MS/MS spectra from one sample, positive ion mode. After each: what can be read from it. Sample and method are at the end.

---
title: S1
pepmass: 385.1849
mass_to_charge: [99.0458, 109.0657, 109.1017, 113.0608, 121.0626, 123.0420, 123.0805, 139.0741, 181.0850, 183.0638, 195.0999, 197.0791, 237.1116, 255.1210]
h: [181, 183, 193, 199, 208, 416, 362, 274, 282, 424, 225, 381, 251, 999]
Small ions: 109.1017 C8H13+, 99.0458 C5H7O2+. Elutes at 621 s.

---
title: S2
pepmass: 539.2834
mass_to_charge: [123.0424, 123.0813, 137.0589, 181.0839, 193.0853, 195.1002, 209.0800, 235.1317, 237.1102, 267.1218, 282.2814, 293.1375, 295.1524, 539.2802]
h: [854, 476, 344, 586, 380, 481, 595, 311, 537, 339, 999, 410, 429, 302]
Not annotated. Elutes at 618 s.

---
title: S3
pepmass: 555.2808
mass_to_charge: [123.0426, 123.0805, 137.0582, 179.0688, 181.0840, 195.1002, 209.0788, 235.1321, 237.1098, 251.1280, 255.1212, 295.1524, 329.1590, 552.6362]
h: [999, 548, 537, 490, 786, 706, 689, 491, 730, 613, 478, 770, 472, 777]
Not annotated. Elutes at 622 s.

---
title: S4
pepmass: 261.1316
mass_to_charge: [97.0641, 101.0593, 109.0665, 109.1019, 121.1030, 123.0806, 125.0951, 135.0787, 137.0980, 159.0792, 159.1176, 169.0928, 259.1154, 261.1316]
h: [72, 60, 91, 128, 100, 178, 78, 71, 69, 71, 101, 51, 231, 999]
Tentative formulas, best first: C16H21OS+, score 0.34; C12H21O6+, score 0.18. Small ions: 159.1176 C12H15+, 121.1030 C9H13+, 109.1019 C8H13+, 109.0665 C7H9O+. Elutes at 633 s.

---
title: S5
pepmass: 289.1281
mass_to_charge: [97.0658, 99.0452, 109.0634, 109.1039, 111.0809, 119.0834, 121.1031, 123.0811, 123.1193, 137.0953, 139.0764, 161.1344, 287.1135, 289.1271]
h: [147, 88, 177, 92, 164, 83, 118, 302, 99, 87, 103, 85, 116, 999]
Tentative formulas, best first: C13H21O7+, score 0.84. If right, neutral C13H20O7, [M+H]+. Assuming C13H21O7+: fragments: 139.0764 C8H11O2+, 137.0953 C9H13O+, 111.0809 C7H11O+, 109.0634 C7H9O+, 99.0452 C5H7O2+, 97.0658 C6H9O+. Precursor loses C6H12O6 to 109.0634. Elutes at 632 s.

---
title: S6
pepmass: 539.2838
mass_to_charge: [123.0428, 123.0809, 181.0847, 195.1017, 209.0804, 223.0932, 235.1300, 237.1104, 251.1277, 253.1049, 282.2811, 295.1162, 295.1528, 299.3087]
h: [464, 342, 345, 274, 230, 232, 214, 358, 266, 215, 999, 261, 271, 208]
No annotation. Elutes at 630 s.

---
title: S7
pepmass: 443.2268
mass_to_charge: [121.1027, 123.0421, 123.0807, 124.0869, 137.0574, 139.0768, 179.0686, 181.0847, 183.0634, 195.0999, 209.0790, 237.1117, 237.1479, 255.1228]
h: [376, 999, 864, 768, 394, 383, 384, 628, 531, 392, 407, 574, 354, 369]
Ion formula probably C20H36NaO9+. This scan alone may not settle the call. (p = 0.71). Elutes at 637 s.
Assigned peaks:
139.0768 C8H11O2+
121.1027 C9H13+

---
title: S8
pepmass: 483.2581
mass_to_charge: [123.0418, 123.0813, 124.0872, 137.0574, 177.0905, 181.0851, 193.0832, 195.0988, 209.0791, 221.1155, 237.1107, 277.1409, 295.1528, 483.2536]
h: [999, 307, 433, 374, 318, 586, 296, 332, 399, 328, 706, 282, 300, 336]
Tentative formulas, best first: C23H40NaO9+, score 0.09. Elutes at 621 s.

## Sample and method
Sample origin: Homo sapiens
Instrument: maXis
Extract: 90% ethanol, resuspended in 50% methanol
Material: feces (swab extract)
Method: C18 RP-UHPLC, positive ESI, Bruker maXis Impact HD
Data set: feeding study
Tags: human, fecal, swab wash test
